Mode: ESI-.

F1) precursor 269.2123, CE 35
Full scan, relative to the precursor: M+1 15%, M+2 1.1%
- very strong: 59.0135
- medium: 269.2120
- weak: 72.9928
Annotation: Likely formula C16H30O3 ([M-H]-, ion C16H29O3-). Confidence 0.90. Eluted at 66 s.
Fragment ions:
  m/z 269.2120 C16H29O3- precursor
  m/z 72.9928 C2HO3-
  m/z 59.0135 C2H3O2-

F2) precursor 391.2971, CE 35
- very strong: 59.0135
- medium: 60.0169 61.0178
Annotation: Composition C21H41O6-; not identified further. What was isolated is the M+2 isotope of that ion. Confidence 0.91. The spectrum may be mixed. Eluted at 66 s.

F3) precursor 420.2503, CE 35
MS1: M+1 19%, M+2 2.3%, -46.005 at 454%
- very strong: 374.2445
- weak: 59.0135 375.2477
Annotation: Tentative composition C22H34N3O5-. Likely class: Benzene and substituted derivatives. Confidence 0.82. Eluted at 66 s.
Fragment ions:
  m/z 374.2445 C21H32N3O3- (loss of CH2O2)
  m/z 59.0135 C2H3O2-

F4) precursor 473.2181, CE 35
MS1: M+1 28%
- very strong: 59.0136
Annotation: Tentative composition C26H33O8-. This scan alone may not settle the call. Confidence 0.88. Eluted at 66 s.
Fragment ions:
  m/z 59.0136 C2H3O2-

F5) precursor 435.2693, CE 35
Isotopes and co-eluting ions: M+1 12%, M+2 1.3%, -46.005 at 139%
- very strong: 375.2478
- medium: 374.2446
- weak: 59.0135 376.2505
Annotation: Tentative composition C23H36N3O5-. What was isolated is the M+1 isotope of that ion. Eluted at 66 s.

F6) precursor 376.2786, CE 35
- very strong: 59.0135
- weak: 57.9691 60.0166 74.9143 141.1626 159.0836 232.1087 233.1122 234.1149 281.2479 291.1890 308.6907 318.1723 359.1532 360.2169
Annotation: Tentative composition C20H39O6-. What was isolated is the M+1 isotope of that ion. Confidence 0.87. The spectrum may be mixed. Eluted at 67 s.

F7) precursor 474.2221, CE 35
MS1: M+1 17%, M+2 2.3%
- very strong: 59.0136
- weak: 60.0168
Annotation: Tentative composition C26H33O8-. What was isolated is the M+1 isotope of that ion. Confidence 0.88. Eluted at 67 s.

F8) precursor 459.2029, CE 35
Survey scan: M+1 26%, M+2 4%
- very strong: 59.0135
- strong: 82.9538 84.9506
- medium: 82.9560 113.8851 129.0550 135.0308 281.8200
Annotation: Tentative composition C25H31O8-. This scan alone may not settle the call. Much of the strong signal is not assigned to this ion. Eluted at 68 s.

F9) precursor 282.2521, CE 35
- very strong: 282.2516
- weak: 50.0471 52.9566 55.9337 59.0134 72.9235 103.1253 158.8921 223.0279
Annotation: Tentative composition C18H33O2-. What was isolated is the M+1 isotope of that ion. Eluted at 68 s.

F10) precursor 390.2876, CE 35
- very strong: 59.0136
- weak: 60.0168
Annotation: Tentative composition C20H40NO6-. Confidence 0.57. Eluted at 68 s.
Fragment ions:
  m/z 59.0136 C2H3O2-

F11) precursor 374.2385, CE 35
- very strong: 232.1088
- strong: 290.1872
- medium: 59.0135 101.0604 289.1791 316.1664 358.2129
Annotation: No formula scored well. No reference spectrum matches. Eluted at 68 s.

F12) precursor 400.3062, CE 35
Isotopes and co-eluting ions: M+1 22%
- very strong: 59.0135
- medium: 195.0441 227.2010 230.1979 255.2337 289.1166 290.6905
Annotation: Composition C22H42NO5-; not identified further. This scan alone may not settle the call. Confidence 0.97. Eluted at 68 s.
Fragment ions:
  m/z 227.2010 C14H27O2-
  m/z 59.0135 C2H3O2-

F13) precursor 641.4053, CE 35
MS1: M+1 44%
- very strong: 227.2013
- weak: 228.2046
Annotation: Candidate ion formulas, none certain: C38H57O8-, score 0.66. If right, neutral C38H58O8, [M-H]-. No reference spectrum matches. Eluted at 68 s.

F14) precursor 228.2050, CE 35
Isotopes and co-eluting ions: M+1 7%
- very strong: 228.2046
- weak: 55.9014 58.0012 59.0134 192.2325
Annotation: Likely formula C14H28O2 ([M-H]-, ion C14H27O2-). What was isolated is the M+1 isotope of that ion. Confidence 0.76. Eluted at 69 s.

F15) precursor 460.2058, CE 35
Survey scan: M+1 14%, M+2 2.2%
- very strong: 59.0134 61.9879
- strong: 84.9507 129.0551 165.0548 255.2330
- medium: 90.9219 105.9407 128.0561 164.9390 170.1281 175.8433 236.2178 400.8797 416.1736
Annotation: Tentative composition C25H31O8-. What was isolated is the M+1 isotope of that ion. Eluted at 70 s.

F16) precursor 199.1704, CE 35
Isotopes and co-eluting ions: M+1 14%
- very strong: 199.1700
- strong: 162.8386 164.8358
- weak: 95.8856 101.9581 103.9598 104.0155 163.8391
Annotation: Likely formula C12H24O2 ([M-H]-, ion C12H23O2-). Much of the strong signal is not assigned to this ion. Eluted at 70 s.

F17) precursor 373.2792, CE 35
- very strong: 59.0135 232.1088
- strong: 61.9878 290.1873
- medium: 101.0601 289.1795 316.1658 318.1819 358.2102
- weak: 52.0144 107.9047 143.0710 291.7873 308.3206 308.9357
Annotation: Composition C20H38NO5-; not identified further. What was isolated is the M+1 isotope of that ion. Confidence 0.92. Eluted at 70 s.

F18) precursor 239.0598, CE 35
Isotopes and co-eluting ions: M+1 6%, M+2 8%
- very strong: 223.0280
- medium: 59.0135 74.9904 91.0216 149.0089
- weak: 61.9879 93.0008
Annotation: Candidate ion formulas, none certain: C8H15O6S-, score 0.90. If right, neutral C8H16O6S, [M-H]-. Assuming C8H15O6S-: fragment formulas: 223.0280 C7H11O6S-, 149.0089 C4H5O6-, 93.0008 C2H5O2S-, 91.0216 C3H7OS-, 74.9904 C2H3OS-, 59.0135 C2H3O2-. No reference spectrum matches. Eluted at 70 s.

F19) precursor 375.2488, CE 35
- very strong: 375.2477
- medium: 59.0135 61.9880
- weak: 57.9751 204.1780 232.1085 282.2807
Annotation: Tentative composition C21H32N3O3-. What was isolated is the M+1 isotope of that ion. Confidence 0.74. The spectrum may be mixed. Eluted at 72 s.

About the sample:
Sample origin: Vibrio cholerae
Instrument: Thermo Fusion Orbitrap
Method: hilic neg
Strain: N16961 background
Material: bacterial cells
Sample: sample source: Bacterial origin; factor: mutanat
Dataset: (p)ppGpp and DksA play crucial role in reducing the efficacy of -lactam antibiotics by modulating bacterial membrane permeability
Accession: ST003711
